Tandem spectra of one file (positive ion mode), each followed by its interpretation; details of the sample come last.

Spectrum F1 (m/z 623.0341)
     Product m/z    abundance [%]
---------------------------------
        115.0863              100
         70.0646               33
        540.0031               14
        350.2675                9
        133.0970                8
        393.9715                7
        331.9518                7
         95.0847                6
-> Fragments with one fitting formula: 133.0970 C5H13N2O2+, 115.0863 C5H11N2O+, 70.0646 C4H8N+. Formula: undetermined. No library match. RT = 1264 s

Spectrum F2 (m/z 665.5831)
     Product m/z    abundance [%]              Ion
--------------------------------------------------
        115.0866              100      C5H11N2O+
        665.5818               66      precursor
         70.0650               24         C4H8N+
        133.0976                7     C5H13N2O2+
        522.4595                5
         95.0855                5         C7H11+
-> Tentatively CCCCCCCCCC=CCCCCCCCCCC(=O)OC(CCCCCC)CCCCCCC(=O)NC(CCCN)C(=O)O or a related isomer (C40H76N2O5, [M+H]+). RT = 1268 s

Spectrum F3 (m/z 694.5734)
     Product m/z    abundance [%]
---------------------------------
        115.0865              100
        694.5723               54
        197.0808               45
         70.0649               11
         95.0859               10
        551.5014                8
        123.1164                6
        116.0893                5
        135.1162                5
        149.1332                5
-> Fragments with one fitting formula: 135.1162 C10H15+, 123.1164 C9H15+, 115.0865 C5H11N2O+, 95.0859 C7H11+, 70.0649 C4H8N+. Formula candidates: C40H76N3O6+, score 0.17. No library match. RT = 1272 s

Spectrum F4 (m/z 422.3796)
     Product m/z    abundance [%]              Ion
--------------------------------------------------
        422.3772              100      precursor
        336.2687               26 C24H34N+ (C6H14 lost)
        134.0961               21        C9H12N+
        148.1119               14       C10H14N+
        162.1278                4       C11H16N+
        106.0657                3         C7H8N+
-> Likely formula C30H47N ([M+H]+, ion C30H48N+). RT = 1285 s

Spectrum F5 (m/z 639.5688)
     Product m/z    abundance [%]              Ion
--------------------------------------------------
        115.0866              100      C5H11N2O+
        639.5658               45      precursor
         70.0650               29         C4H8N+
        133.0973                7     C5H13N2O2+
-> Likely formula C38H74N2O5 ([M+H]+, ion C38H75N2O5+). Likely class: Carboxylic acids and derivatives. RT = 1301 s.
Structure candidates for C38H74N2O5 [M+H]+, most likely first: CCCCCCCCCCCCCCCCC(=O)OC(CCCCCCCCCCCCC)CC(=O)NC(CCCN)C(=O)O (in silico), p=0.08; CCCCCCCCCCCCCCCCC(=O)OC(CCCCCCCC)CCCCCCC(=O)NC(CCCN)C(=O)O, p=0.03; CC(C)CCCCCCCCCCCCCC(=O)OC(CCCCCCCCCCC(C)C)CC(=O)NC(CCCN)C(=O)O (in silico), p=0.03; none of these, p=0.86

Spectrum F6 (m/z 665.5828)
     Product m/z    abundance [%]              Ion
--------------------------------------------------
        115.0865              100      C5H11N2O+
        665.5805               70      precursor
         70.0650               23         C4H8N+
        133.0972                8     C5H13N2O2+
         95.0854                5         C7H11+
        663.5645                5
-> Tentatively CCCCCCCCCC=CCCCCCCCCCC(=O)OC(CCCCCC)CCCCCCC(=O)NC(CCCN)C(=O)O or a related isomer (C40H76N2O5, [M+H]+). RT = 1311 s

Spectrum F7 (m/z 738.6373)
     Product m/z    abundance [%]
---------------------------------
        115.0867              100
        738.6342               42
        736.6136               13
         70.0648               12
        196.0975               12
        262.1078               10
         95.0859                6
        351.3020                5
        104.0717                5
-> Fragments with one fitting formula: 115.0867 C5H11N2O+, 95.0859 C7H11+, 70.0648 C4H8N+. Formula: undetermined. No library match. RT = 1331 s

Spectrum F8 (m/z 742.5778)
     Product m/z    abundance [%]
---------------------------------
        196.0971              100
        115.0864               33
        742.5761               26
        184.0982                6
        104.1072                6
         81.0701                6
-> Fragments with one fitting formula: 115.0864 C5H11N2O+, 104.1072 C5H14NO+, 81.0701 C6H9+. Formula: undetermined. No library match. RT = 1371 s

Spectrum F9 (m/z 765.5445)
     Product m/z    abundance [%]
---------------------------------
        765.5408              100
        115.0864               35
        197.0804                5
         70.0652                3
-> Tentative composition C42H79NaO8P+. Another ion of the same compound would help confirm this. RT = 1372 s

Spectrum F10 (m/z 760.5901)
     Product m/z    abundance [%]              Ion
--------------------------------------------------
        197.0808              100      C10H13O4+
        109.1012               15         C8H13+
        135.1174               14        C10H15+
         95.0854               14         C7H11+
         81.0700               12          C6H9+
        121.1013               11         C9H13+
        725.5508               10 C49H73O4+ (H2O + NH3 lost)
        149.1327                9        C11H17+
        163.1484                8        C12H19+
        203.1795                8        C15H23+
        189.1641                6        C14H21+
        181.0860                5      C10H13O3+
        237.1128                5      C13H17O4+
-> Tentative composition C49H78NO5+. This scan alone may not settle the call. RT = 1378 s

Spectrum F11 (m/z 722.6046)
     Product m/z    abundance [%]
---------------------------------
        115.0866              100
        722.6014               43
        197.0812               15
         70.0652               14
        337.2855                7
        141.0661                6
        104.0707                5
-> Fragments with one fitting formula: 141.0661 C6H9N2O2+, 115.0866 C5H11N2O+, 104.0707 C4H10NO2+, 70.0652 C4H8N+. Formula candidates: C42H80N3O6+, score 0.17. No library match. RT = 1379 s

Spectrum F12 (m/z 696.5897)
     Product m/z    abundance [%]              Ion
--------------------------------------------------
        115.0865              100      C5H11N2O+
        696.5867               46      precursor
         70.0650               15         C4H8N+
        337.2855                7    C20H37N2O2+
        141.0661                5      C6H9N2O2+
        319.2736                5     C20H35N2O+
        104.0710                4      C4H10NO2+
-> Tentative composition C40H78N3O6+. RT = 1405 s

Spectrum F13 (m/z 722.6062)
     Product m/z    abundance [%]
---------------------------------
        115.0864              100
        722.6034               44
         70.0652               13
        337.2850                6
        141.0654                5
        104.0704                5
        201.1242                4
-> Fragments with one fitting formula: 141.0654 C6H9N2O2+, 115.0864 C5H11N2O+, 70.0652 C4H8N+. Formula candidates: C42H80N3O6+, score 0.21. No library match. RT = 1406 s

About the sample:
Sample origin: Vibrio
Acquired on: impact II
Preparation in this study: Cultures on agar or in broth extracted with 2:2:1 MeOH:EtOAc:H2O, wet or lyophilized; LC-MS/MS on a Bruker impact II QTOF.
Extract: Wet
Medium: agar
Strain: Of-T6-17
Title: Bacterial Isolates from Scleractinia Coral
